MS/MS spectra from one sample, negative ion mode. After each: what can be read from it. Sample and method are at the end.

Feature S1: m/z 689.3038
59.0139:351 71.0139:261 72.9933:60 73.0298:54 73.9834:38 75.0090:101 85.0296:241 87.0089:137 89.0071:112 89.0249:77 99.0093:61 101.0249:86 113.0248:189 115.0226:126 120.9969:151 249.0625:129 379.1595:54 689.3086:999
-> Ranked ion formulas (unconfirmed): C33H53O11S2-, score 0.62. If C33H53O11S2-: peaks explained: 379.1595 C20H27O5S-, 120.9969 C3H5O3S-, 115.0226 C5H7OS-, 113.0248 C5H5O3-, 101.0249 C4H5O3-, 99.0093 C4H3O3-, 89.0249 C3H5O3-, 89.0071 C3H5OS-, 87.0089 C3H3O3-, 85.0296 C4H5O2-, 75.0090 C2H3O3-, 73.0298 C3H5O2-, 72.9933 C2HO3-, 71.0139 C3H3O2-, 59.0139 C2H3O2-. CE 27.5.

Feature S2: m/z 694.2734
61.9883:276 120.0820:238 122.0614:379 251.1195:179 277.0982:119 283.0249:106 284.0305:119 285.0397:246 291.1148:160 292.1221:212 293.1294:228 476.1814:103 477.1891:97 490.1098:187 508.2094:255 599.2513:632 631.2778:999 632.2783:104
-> Small ions: 122.0614 C7H8NO-, 120.0820 C8H10N-. CE 27.5.

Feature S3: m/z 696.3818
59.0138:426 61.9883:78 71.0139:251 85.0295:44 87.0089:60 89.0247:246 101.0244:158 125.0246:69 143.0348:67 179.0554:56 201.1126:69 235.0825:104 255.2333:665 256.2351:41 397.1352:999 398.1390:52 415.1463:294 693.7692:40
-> Small ions: 125.0246 C6H5O3-, 101.0244 C4H5O3-, 89.0247 C3H5O3-, 87.0089 C3H3O3-, 71.0139 C3H3O2-, 59.0138 C2H3O2-. Often a marker: 89.0247 (lactate); isomers are possible. CE 27.5.

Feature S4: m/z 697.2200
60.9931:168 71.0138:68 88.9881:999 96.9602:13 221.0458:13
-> Ranked ion formulas (unconfirmed): C28H41O20-, score 0.90. If right, neutral C28H42O20, [M-H]-. If C28H41O20-: main product ions: 88.9881 C2HO4-, 71.0138 C3H3O2-, 60.9931 CHO3-. CE 27.5.

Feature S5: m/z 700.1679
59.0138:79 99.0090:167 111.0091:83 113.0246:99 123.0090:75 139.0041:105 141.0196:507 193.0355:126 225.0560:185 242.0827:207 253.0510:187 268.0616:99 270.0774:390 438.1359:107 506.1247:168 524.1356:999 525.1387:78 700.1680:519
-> Best ion formula, uncertain: C36H30NO14-. (p = 0.60). CE 27.5.
Assigned peaks: 59.0138 C2H3O2-; 99.0090 C4H3O3-; 111.0091 C5H3O3-; 113.0246 C5H5O3-; 141.0196 C6H5O4-; 193.0355 C6H9O7-; 225.0560 C14H9O3-; 242.0827 C14H12NO3-; 253.0510 C15H9O4-; 268.0616 C15H10NO4-; 270.0774 C15H12NO4-; 438.1359 C27H20NO5-; 506.1247 C30H20NO7- (C6H10O7 lost); 524.1356 C30H22NO8- (C6H8O6 lost); 700.1680 C36H30NO14- (precursor)

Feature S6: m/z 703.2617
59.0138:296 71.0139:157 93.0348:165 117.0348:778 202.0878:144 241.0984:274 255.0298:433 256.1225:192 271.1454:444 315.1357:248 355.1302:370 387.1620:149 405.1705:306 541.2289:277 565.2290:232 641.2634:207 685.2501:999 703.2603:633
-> Ranked ion formulas (unconfirmed): C36H39N4O11-, score 0.43. Small ions: 93.0348 C6H5O-, 71.0139 C3H3O2-, 59.0138 C2H3O2-. Often a marker: 93.0348 (phenolate); isomers are possible. CE 27.5.

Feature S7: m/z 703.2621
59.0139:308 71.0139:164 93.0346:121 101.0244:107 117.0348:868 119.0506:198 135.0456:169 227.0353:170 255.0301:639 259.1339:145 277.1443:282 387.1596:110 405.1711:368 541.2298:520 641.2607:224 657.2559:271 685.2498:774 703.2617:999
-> Ranked ion formulas (unconfirmed): C35H43O15-, score 0.81. If C35H43O15-: assigned ions: 685.2498 C35H41O14-, 657.2559 C34H41O13-, 641.2607 C34H41O12-, 541.2298 C26H37O12-, 405.1711 C25H25O5-, 387.1596 C25H23O4-, 277.1443 C16H21O4-, 259.1339 C16H19O3-, 227.0353 C13H7O4-, 135.0456 C8H7O2-, 119.0506 C8H7O-, 117.0348 C8H5O-, 101.0244 C4H5O3-, 93.0346 C6H5O-, 71.0139 C3H3O2-, 59.0139 C2H3O2-. Mass differences fit CH2O2 to 657.2559. CE 27.5.

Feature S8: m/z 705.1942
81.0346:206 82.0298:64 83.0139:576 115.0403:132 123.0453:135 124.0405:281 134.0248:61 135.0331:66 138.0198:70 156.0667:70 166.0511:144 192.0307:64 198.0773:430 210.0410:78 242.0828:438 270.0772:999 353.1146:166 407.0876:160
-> Ranked ion formulas (unconfirmed): C35H33N2O14-, score 0.14. Small ions: 156.0667 C7H10NO3-, 124.0405 C6H6NO2-, 123.0453 C7H7O2-, 115.0403 C5H7O3-, 83.0139 C4H3O2-, 82.0298 C4H4NO-, 81.0346 C5H5O-. CE 27.5.

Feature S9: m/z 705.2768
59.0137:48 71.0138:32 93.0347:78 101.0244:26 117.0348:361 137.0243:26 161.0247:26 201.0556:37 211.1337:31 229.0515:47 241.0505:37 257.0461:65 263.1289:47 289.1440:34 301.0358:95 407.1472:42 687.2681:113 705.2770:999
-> Likely formula C35H46O15 ([M-H]-, ion C35H45O15-). (p = 0.83). CE 27.5.
Assigned peaks: 59.0137 C2H3O2-; 71.0138 C3H3O2-; 93.0347 C6H5O-; 101.0244 C4H5O3-; 117.0348 C8H5O-; 137.0243 C7H5O3-; 161.0247 C9H5O3-; 201.0556 C12H9O3-; 211.1337 C12H19O3-; 229.0515 C13H9O4-; 241.0505 C14H9O4-; 257.0461 C14H9O5-; 263.1289 C15H19O4-; 289.1440 C17H21O4-; 301.0358 C15H9O7-; 687.2681 C35H43O14- (H2O lost); 705.2770 C35H45O15- (precursor)

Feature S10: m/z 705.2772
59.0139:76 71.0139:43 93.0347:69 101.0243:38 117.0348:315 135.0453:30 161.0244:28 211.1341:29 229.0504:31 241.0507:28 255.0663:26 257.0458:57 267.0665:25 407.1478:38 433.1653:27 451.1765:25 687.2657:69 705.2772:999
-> Likely formula C35H46O15 ([M-H]-, ion C35H45O15-). (p = 0.81). CE 27.5.
Assigned peaks: 59.0139 C2H3O2-; 71.0139 C3H3O2-; 93.0347 C6H5O-; 101.0243 C4H5O3-; 117.0348 C8H5O-; 135.0453 C8H7O2-; 161.0244 C9H5O3-; 211.1341 C12H19O3-; 229.0504 C13H9O4-; 241.0507 C14H9O4-; 255.0663 C15H11O4-; 257.0458 C14H9O5-; 267.0665 C16H11O4-; 433.1653 C26H25O6-; 451.1765 C26H27O7-; 687.2657 C35H43O14- (H2O lost); 705.2772 C35H45O15- (precursor)

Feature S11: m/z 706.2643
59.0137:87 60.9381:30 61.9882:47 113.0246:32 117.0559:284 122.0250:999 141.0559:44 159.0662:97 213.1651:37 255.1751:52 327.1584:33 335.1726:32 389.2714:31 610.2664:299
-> Ranked ion formulas (unconfirmed): C34H45NO13P-, score 0.17. Small ions: 117.0559 C5H9O3-, 59.0137 C2H3O2-. CE 27.5.

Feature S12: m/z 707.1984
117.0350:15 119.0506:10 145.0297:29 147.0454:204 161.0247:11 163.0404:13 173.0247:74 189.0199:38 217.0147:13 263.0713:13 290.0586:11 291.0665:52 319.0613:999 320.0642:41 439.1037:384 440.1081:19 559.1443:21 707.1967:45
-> Best ion formula, uncertain: C36H35O15-. (p = 0.89). CE 27.5.
Assigned peaks: 147.0454 C9H7O2-; 291.0665 C18H11O4-; 319.0613 C19H11O5-; 439.1037 C23H19O9-; 707.1967 C36H35O15- (precursor)

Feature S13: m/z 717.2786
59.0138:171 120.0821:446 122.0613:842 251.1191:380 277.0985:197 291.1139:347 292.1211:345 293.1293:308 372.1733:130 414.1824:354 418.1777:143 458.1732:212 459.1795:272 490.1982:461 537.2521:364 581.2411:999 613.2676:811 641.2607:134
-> Small ions: 122.0613 C7H8NO-, 120.0821 C8H10N-, 59.0138 C2H3O2-. CE 27.5.

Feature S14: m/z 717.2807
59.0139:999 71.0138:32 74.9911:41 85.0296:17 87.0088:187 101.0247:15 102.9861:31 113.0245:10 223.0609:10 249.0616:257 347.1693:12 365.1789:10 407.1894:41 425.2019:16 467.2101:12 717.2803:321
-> Ranked ion formulas (unconfirmed): C34H45N4O11S-, score 0.15. Small ions: 87.0088 C3H3O3-, 59.0139 C2H3O2-. CE 27.5.

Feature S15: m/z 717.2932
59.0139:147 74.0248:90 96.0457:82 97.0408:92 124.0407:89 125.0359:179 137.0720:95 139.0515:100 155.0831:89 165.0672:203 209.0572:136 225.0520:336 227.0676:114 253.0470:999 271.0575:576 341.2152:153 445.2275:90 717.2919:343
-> Small ions: 155.0831 C7H11N2O2-, 139.0515 C6H7N2O2-, 137.0720 C7H9N2O-, 125.0359 C5H5N2O2-, 124.0407 C6H6NO2-, 97.0408 C4H5N2O-, 96.0457 C5H6NO-, 74.0248 C2H4NO2-, 59.0139 C2H3O2-. CE 27.5.

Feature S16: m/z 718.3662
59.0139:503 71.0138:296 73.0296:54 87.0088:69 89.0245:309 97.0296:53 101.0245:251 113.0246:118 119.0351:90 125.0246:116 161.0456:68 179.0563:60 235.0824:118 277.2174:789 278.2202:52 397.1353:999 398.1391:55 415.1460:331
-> Ranked ion formulas (unconfirmed): C34H56NO15-, score 0.87. If C34H56NO15-: fragments: 415.1460 C15H27O13-, 397.1353 C15H25O12-, 277.2174 C18H29O2-, 235.0824 C9H15O7-, 179.0563 C6H11O6-, 161.0456 C6H9O5-, 125.0246 C6H5O3-, 119.0351 C4H7O4-, 113.0246 C5H5O3-, 101.0245 C4H5O3-, 97.0296 C5H5O2-, 89.0245 C3H5O3-, 87.0088 C3H3O3-, 73.0296 C3H5O2-, 71.0138 C3H3O2-, 59.0139 C2H3O2-. CE 27.5.

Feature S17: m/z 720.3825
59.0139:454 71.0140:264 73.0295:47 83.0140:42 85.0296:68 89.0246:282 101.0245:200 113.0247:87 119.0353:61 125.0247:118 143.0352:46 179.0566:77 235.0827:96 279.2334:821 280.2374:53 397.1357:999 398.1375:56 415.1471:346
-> Small ions: 125.0247 C6H5O3-, 119.0353 C4H7O4-, 113.0247 C5H5O3-, 101.0245 C4H5O3-, 89.0246 C3H5O3-, 85.0296 C4H5O2-, 71.0140 C3H3O2-, 59.0139 C2H3O2-. Often a marker: 89.0246 (lactate); isomers are possible. CE 27.5.

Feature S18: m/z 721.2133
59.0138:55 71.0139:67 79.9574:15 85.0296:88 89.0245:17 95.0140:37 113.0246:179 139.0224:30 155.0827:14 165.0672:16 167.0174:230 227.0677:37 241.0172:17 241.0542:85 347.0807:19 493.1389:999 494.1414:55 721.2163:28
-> Small ions: 113.0246 C5H5O3-, 85.0296 C4H5O2-, 71.0139 C3H3O2-, 59.0138 C2H3O2-. Often a marker: 113.0246 (hexuronic acid or hexose fragment); isomers are possible. CE 27.5.

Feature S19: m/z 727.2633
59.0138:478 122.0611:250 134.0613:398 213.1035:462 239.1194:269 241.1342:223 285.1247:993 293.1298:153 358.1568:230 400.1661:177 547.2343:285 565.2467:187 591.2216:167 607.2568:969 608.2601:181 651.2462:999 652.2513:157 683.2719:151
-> Likely Sao-PxB, C=CC1=C(C)C(=Cc2[nH]c(C3c4[nH]c(Cc5[nH]c(C=O)c(C)c5CCOC(=O)CC(=O)O)c(C)c4C(=O)C3C(=O)OC)c(CCC(=O)O)c2C)NC1=O or a close isomer (C38H40N4O11, [M-H]-). (p = 0.78). CE 27.5.
Assigned peaks: 59.0138 C2H3O2-; 122.0611 C7H8NO-; 134.0613 C8H8NO-; 213.1035 C13H13N2O-; 239.1194 C15H15N2O-; 241.1342 C15H17N2O-; 285.1247 C16H17N2O3-; 293.1298 C18H17N2O2-; 358.1568 C22H20N3O2-; 400.1661 C24H22N3O3-; 591.2216 C31H33N3O9-•; 651.2462 C36H35N4O8- (C2H4O3 lost); 683.2719 C37H39N4O9- (CO2 lost)
Possible structures for C38H40N4O11 [M-H]- (probability): Sao-PxB, C=CC1=C(C)C(=Cc2[nH]c(C3c4[nH]c(Cc5[nH]c(C=O)c(C)c5CCOC(=O)CC(=O)O)c(C)c4C(=O)C3C(=O)OC)c(CCC(=O)O)c2C)NC1=O: 0.28; C=CC1=C(C)C(=Cc2[nH]c(C3c4[nH]c(Cc5[nH]c(C=O)c(C)c5CCOC(=O)CC(=O)OC)c(C)c4C(=O)C3C(=O)O)c(CCC(=O)O)c2C)NC1=O (in silico): 0.05; not listed: 0.67

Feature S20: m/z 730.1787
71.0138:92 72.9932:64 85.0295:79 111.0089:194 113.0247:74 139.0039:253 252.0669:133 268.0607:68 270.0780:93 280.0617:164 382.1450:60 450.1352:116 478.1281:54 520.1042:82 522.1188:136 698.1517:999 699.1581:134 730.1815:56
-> Ranked ion formulas (unconfirmed): C37H32NO15-, score 0.24. Mass differences fit CH4O to 698.1517. Small ions: 113.0247 C5H5O3-, 111.0089 C5H3O3-, 85.0295 C4H5O2-, 72.9932 C2HO3-, 71.0138 C3H3O2-. CE 27.5.

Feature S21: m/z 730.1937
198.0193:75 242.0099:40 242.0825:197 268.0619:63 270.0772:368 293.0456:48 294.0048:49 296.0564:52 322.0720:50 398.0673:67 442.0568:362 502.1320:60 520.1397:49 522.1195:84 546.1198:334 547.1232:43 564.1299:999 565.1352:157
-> Ranked ion formulas (unconfirmed): C41H32NO12-, score 0.22. CE 27.5.

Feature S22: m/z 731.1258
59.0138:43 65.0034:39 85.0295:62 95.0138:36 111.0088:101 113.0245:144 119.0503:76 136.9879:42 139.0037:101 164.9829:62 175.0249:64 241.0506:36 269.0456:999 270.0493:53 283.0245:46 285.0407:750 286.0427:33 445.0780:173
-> Likely formula C36H28O17 ([M-H]-, ion C36H27O17-). (p = 0.82). CE 27.5.
Assigned peaks: 59.0138 C2H3O2-; 85.0295 C4H5O2-; 111.0088 C5H3O3-; 113.0245 C5H5O3-; 119.0503 C8H7O-; 175.0249 C6H7O6-; 269.0456 C15H9O5-; 285.0407 C15H9O6-; 445.0780 C21H17O11-

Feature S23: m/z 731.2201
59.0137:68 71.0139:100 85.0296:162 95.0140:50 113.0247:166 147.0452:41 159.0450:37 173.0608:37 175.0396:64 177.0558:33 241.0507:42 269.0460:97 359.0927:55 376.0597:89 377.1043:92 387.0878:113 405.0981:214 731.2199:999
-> Likely formula C35H40O17 ([M-H]-, ion C35H39O17-). (p = 0.79). CE 27.5.
Assigned peaks: 59.0137 C2H3O2-; 71.0139 C3H3O2-; 85.0296 C4H5O2-; 95.0140 C5H3O2-; 113.0247 C5H5O3-; 147.0452 C9H7O2-; 159.0450 C10H7O2-; 173.0608 C11H9O2-; 175.0396 C10H7O3-; 177.0558 C10H9O3-; 241.0507 C14H9O4-; 269.0460 C15H9O5-; 359.0927 C22H15O5-; 376.0597 C21H12O7-•; 377.1043 C22H17O6-; 387.0878 C23H15O6-; 405.0981 C23H17O7-; 731.2199 C35H39O17- (precursor)

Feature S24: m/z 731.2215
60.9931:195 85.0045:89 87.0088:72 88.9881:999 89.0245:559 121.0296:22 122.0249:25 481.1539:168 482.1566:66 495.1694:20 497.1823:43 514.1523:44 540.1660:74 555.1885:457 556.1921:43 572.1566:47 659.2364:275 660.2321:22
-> Mass differences fit C6H8O6 to 555.1885. Small ions: 89.0245 C3H5O3-, 87.0088 C3H3O3-. Often a marker: 89.0245 (lactate); isomers are possible. CE 27.5.

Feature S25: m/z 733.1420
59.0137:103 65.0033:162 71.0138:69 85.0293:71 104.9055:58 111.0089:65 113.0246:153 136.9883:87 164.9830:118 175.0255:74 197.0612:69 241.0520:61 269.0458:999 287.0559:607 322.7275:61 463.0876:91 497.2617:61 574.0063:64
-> Best ion formula, uncertain: C36H29O17-. (p = 0.80). CE 27.5.
Assigned peaks: 59.0137 C2H3O2-; 65.0033 C4HO-; 71.0138 C3H3O2-; 85.0293 C4H5O2-; 111.0089 C5H3O3-; 113.0246 C5H5O3-; 175.0255 C6H7O6-; 197.0612 C13H9O2-; 241.0520 C14H9O4-; 269.0458 C15H9O5-; 287.0559 C15H11O6-; 463.0876 C21H19O12-

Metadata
Organism listed for the study: Scutellaria barbata
Mass spectrometer: Q Exactive
Dataset: Reference metabolome of Scutellaria barbata, several tissues, redundant spectra removed
